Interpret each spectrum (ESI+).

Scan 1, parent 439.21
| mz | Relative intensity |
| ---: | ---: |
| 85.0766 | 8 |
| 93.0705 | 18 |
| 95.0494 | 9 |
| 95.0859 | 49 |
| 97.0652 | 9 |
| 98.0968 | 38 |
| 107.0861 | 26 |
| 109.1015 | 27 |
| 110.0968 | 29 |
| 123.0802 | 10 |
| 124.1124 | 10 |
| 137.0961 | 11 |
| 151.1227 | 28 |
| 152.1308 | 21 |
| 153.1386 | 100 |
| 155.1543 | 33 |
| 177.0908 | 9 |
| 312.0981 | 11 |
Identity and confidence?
By mass alone: 155.1543 C9H19N2+, 153.1386 C9H17N2+, 151.1227 C9H15N2+, 137.0961 C9H13O+, 124.1124 C8H14N+, 110.0968 C7H12N+, 109.1015 C8H13+, 107.0861 C8H11+, 98.0968 C6H12N+, 97.0652 C6H9O+, 95.0859 C7H11+, 95.0494 C6H7O+, 93.0705 C7H9+, 85.0766 C4H9N2+. Formula: undetermined. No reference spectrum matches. Elutes at 324 s.

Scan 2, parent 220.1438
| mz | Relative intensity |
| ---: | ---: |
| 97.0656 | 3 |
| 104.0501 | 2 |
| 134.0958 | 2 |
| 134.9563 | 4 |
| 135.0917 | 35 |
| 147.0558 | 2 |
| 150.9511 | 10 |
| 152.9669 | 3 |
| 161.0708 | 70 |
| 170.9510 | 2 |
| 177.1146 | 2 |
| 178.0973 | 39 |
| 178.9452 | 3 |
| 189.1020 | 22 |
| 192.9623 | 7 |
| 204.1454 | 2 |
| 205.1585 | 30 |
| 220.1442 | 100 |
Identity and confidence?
By mass alone: 135.0917 C8H11N2+. Formula: undetermined. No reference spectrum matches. Elutes at 326 s.

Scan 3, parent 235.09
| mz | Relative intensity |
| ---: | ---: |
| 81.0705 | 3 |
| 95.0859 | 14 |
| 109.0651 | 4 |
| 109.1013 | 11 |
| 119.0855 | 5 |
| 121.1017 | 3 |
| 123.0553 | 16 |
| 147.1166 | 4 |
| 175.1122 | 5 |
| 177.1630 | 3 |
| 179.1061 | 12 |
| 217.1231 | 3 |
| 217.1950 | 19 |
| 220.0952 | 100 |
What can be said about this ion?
By mass alone: 123.0553 C6H7N2O+, 119.0855 C9H11+, 109.1013 C8H13+, 95.0859 C7H11+. Formula: undetermined. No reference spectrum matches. Elutes at 326 s.

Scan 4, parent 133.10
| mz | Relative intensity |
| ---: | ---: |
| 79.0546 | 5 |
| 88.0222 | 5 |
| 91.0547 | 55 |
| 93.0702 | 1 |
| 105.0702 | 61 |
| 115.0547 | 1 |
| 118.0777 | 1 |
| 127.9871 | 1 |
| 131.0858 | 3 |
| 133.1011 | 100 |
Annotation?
By mass alone: 131.0858 C10H11+, 105.0702 C8H9+, 91.0547 C7H7+, 79.0546 C6H7+. Commonly read as 91.0547 (benzyl or tropylium), though other structures fit. Formula: undetermined. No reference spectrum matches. Elutes at 331 s.

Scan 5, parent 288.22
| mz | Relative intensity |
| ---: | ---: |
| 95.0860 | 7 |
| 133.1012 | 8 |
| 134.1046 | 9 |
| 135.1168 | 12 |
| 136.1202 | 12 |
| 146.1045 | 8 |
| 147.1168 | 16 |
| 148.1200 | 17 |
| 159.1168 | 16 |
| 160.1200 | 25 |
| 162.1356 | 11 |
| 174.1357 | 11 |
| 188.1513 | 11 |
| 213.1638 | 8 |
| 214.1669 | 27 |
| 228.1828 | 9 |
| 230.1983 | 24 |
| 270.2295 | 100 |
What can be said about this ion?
By mass alone: 95.0860 C7H11+. Formula: undetermined. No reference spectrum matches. Elutes at 333 s.

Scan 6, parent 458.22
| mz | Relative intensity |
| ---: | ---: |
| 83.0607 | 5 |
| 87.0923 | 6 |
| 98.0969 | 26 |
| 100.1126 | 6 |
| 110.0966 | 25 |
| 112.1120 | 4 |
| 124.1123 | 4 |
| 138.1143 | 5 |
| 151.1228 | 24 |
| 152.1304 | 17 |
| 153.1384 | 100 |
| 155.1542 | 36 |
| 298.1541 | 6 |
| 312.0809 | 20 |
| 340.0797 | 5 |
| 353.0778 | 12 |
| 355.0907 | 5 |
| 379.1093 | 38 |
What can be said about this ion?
By mass alone: 155.1542 C9H19N2+, 153.1384 C9H17N2+, 151.1228 C9H15N2+, 110.0966 C7H12N+, 100.1126 C6H14N+, 98.0969 C6H12N+, 87.0923 C4H11N2+. Formula: undetermined. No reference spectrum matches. Elutes at 334 s.

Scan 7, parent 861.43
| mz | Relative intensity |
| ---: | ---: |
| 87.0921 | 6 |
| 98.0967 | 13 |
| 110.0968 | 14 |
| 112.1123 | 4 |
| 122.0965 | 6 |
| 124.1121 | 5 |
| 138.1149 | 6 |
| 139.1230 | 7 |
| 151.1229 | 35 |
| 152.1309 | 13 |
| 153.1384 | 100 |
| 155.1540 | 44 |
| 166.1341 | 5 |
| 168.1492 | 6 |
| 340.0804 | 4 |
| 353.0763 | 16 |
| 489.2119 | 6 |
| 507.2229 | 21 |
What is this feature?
By mass alone: 168.1492 C9H18N3+, 155.1540 C9H19N2+, 153.1384 C9H17N2+, 151.1229 C9H15N2+, 139.1230 C8H15N2+, 122.0965 C8H12N+, 110.0968 C7H12N+, 98.0967 C6H12N+, 87.0921 C4H11N2+. Formula: undetermined. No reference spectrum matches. Elutes at 336 s.

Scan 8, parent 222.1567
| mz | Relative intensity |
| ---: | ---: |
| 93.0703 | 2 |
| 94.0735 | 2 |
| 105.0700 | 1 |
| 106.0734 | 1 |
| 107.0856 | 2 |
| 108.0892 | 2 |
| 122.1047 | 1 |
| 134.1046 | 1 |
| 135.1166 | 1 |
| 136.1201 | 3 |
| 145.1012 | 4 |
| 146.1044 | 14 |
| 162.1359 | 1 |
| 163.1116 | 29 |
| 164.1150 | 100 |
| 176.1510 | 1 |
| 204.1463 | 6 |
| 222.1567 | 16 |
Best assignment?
Tentative composition C14H21O2+. The selected precursor is its M+1 isotope peak. Elutes at 338 s.

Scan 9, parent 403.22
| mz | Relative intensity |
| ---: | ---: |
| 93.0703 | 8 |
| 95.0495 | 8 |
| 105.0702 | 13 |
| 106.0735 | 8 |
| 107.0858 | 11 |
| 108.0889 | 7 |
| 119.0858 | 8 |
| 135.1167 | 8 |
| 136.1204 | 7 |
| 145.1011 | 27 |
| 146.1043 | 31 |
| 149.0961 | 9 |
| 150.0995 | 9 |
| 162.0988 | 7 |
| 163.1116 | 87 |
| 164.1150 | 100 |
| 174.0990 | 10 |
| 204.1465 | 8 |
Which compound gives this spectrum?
By mass alone: 149.0961 C10H13O+, 145.1011 C11H13+, 135.1167 C10H15+, 119.0858 C9H11+, 107.0858 C8H11+, 105.0702 C8H9+, 95.0495 C6H7O+, 93.0703 C7H9+. Formula: undetermined. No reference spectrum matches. Elutes at 339 s.

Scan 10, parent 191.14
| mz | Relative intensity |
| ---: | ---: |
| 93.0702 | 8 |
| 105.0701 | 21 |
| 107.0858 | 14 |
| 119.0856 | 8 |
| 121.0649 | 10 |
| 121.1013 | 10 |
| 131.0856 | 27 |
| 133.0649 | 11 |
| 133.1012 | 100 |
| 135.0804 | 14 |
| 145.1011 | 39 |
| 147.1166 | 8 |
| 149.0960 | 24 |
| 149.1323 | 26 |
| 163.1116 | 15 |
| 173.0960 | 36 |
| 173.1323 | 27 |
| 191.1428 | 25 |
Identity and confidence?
By mass alone: 149.1323 C11H17+, 147.1166 C11H15+, 145.1011 C11H13+, 133.1012 C10H13+, 131.0856 C10H11+, 121.1013 C9H13+, 119.0856 C9H11+. Formula: undetermined. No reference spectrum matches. Elutes at 340 s.

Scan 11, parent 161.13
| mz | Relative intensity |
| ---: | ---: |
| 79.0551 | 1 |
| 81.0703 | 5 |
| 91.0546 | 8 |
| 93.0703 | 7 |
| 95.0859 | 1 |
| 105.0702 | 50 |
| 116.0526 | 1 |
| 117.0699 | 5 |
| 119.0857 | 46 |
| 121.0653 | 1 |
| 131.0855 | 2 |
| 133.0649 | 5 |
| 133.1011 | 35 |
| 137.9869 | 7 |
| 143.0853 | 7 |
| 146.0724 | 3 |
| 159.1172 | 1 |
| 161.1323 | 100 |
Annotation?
By mass alone: 81.0703 C6H9+. Formula: undetermined. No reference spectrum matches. Elutes at 340 s.

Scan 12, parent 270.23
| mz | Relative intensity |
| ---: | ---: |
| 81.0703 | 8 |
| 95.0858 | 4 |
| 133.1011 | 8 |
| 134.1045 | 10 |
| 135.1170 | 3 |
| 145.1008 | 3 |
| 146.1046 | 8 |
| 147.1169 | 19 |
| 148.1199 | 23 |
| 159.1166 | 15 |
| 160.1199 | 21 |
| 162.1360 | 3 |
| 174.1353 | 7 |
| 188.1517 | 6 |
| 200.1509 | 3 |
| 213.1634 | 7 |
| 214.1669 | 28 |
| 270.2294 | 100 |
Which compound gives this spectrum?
Formula: undetermined. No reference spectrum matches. Elutes at 343 s.

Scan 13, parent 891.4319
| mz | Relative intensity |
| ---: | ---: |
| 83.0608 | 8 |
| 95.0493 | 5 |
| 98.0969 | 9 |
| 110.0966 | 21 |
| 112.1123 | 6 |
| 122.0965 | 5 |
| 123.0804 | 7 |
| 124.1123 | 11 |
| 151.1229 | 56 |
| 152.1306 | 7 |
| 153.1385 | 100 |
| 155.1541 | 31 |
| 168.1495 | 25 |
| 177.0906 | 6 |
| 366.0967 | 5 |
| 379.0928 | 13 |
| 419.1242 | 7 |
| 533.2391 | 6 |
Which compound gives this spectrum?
By mass alone: 155.1541 C9H19N2+, 153.1385 C9H17N2+, 151.1229 C9H15N2+, 124.1123 C8H14N+, 123.0804 C8H11O+, 112.1123 C7H14N+, 110.0966 C7H12N+, 98.0969 C6H12N+, 83.0608 C4H7N2+. Formula: undetermined. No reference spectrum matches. Elutes at 347 s.

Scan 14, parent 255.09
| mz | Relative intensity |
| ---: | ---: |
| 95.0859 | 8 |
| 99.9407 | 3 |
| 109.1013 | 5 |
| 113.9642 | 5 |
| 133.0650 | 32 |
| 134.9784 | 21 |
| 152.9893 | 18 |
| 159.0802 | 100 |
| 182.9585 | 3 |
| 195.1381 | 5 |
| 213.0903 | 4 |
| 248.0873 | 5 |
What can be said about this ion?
By mass alone: 109.1013 C8H13+, 95.0859 C7H11+. Formula: undetermined. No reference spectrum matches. Elutes at 348 s.

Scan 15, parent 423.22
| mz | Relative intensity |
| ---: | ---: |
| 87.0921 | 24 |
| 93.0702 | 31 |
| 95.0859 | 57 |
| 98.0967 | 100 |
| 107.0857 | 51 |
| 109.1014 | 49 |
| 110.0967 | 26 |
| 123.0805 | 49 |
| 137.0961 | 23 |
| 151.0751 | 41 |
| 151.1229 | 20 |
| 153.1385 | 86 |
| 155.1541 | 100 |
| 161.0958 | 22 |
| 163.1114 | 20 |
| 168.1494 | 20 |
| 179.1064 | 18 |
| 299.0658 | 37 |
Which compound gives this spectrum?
By mass alone: 168.1494 C9H18N3+, 155.1541 C9H19N2+, 153.1385 C9H17N2+, 151.1229 C9H15N2+, 137.0961 C9H13O+, 123.0805 C8H11O+, 110.0967 C7H12N+, 109.1014 C8H13+, 107.0857 C8H11+, 98.0967 C6H12N+, 95.0859 C7H11+, 93.0702 C7H9+, 87.0921 C4H11N2+. Formula: undetermined. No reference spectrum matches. Elutes at 349 s.

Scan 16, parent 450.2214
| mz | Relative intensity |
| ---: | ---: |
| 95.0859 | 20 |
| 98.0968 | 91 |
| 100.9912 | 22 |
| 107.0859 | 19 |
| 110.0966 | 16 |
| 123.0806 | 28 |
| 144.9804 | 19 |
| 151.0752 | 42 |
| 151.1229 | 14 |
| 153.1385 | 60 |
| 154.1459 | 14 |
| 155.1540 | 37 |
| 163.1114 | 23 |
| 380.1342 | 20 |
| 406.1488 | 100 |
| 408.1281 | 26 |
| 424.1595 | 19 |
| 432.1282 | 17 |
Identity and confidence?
By mass alone: 155.1540 C9H19N2+, 153.1385 C9H17N2+, 151.1229 C9H15N2+, 123.0806 C8H11O+, 110.0966 C7H12N+, 107.0859 C8H11+, 98.0968 C6H12N+, 95.0859 C7H11+. Formula: undetermined. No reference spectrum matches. Elutes at 350 s.

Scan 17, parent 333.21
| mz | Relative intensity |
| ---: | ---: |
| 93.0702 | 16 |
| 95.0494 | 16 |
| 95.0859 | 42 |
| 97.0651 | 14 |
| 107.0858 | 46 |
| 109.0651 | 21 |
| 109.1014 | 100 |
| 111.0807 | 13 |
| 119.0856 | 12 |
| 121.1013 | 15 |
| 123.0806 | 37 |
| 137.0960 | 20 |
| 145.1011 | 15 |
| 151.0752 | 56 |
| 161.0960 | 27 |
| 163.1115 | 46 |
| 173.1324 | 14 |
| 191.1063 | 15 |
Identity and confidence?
By mass alone: 173.1324 C13H17+, 145.1011 C11H13+, 123.0806 C8H11O+, 121.1013 C9H13+, 119.0856 C9H11+, 111.0807 C7H11O+, 109.1014 C8H13+, 109.0651 C7H9O+, 107.0858 C8H11+, 97.0651 C6H9O+, 95.0859 C7H11+, 95.0494 C6H7O+, 93.0702 C7H9+. Formula: undetermined. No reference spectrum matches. Elutes at 351 s.

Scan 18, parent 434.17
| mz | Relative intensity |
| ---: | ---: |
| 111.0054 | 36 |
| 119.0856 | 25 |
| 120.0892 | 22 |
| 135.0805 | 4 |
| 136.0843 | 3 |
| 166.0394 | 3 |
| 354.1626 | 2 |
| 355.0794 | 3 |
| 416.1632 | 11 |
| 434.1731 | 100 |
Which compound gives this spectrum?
By mass alone: 135.0805 C9H11O+, 119.0856 C9H11+. Formula: undetermined. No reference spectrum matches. Elutes at 353 s.

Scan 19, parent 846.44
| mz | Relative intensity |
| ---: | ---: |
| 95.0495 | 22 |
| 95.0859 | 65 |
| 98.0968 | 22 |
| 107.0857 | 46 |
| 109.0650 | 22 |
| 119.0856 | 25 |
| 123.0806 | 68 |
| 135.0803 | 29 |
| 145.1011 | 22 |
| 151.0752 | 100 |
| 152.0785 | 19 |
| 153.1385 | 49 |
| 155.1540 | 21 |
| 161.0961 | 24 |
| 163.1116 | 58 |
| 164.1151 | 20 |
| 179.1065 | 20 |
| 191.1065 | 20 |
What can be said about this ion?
Tentative composition C46H61N4O11+. The selected precursor is its M+1 isotope peak. Elutes at 353 s.

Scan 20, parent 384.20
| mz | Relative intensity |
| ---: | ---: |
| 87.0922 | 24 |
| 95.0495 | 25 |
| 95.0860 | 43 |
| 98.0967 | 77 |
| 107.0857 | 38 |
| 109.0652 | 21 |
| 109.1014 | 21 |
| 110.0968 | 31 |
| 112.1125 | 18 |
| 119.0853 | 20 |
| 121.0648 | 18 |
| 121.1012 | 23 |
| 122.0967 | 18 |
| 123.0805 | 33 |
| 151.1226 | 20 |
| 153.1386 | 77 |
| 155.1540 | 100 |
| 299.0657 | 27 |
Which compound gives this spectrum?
By mass alone: 155.1540 C9H19N2+, 153.1386 C9H17N2+, 151.1226 C9H15N2+, 123.0805 C8H11O+, 122.0967 C8H12N+, 121.1012 C9H13+, 121.0648 C8H9O+, 119.0853 C9H11+, 112.1125 C7H14N+, 110.0968 C7H12N+, 109.1014 C8H13+, 109.0652 C7H9O+, 107.0857 C8H11+, 98.0967 C6H12N+, 95.0860 C7H11+, 95.0495 C6H7O+, 87.0922 C4H11N2+. Formula: undetermined. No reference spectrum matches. Elutes at 355 s.

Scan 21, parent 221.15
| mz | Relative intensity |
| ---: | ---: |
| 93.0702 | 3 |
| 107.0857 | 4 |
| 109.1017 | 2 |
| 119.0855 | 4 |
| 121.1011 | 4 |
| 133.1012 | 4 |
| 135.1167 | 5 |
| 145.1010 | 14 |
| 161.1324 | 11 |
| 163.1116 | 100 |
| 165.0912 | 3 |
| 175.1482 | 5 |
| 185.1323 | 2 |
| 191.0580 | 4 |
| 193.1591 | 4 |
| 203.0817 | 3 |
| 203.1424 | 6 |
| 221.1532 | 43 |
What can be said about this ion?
Formula: undetermined. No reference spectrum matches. Elutes at 356 s.

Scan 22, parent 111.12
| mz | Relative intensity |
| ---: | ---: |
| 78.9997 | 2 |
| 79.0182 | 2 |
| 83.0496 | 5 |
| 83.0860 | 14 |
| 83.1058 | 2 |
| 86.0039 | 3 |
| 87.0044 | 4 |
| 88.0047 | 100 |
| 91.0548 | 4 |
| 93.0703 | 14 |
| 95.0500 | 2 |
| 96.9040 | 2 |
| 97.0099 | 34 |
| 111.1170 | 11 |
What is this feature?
Formula: undetermined. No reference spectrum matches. Elutes at 357 s.

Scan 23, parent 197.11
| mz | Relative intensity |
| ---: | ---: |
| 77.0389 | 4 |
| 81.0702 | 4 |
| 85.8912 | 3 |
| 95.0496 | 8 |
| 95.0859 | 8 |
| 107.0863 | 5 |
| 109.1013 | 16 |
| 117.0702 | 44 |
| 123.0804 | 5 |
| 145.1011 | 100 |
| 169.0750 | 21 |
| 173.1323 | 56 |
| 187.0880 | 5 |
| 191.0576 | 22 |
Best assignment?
By mass alone: 109.1013 C8H13+, 107.0863 C8H11+, 95.0859 C7H11+. Formula: undetermined. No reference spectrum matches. Elutes at 358 s.

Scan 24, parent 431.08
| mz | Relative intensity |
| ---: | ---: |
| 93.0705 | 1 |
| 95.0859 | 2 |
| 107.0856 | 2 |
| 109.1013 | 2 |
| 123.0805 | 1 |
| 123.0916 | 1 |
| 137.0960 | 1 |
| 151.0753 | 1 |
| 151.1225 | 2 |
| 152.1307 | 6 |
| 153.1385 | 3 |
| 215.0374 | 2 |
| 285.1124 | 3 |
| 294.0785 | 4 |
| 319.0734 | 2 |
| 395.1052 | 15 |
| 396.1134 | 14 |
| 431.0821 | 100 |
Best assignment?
By mass alone: 153.1385 C9H17N2+, 151.1225 C9H15N2+, 123.0916 C7H11N2+, 123.0805 C8H11O+, 109.1013 C8H13+, 107.0856 C8H11+, 95.0859 C7H11+, 93.0705 C7H9+. Formula: undetermined. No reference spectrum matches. Elutes at 359 s.

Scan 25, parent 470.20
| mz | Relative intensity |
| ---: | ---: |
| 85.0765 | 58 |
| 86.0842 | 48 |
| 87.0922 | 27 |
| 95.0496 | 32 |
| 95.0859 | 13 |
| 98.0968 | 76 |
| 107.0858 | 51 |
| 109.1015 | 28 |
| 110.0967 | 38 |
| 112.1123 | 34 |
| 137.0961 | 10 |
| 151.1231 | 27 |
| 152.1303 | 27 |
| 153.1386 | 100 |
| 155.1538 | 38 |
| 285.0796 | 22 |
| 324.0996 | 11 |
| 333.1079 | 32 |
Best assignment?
By mass alone: 155.1538 C9H19N2+, 153.1386 C9H17N2+, 151.1231 C9H15N2+, 137.0961 C9H13O+, 112.1123 C7H14N+, 110.0967 C7H12N+, 109.1015 C8H13+, 107.0858 C8H11+, 98.0968 C6H12N+, 95.0859 C7H11+, 95.0496 C6H7O+, 87.0922 C4H11N2+, 85.0765 C4H9N2+. Formula: undetermined. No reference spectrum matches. Elutes at 362 s.

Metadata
Instrument: Q Exactive
Method: Q Exactive
Run type: standard
Material: mixture of 137 standard compounds
Dose: 10 uM
Study: 137 Standarts QE No Background
Keywords: Calibration Curve, 137 Standards
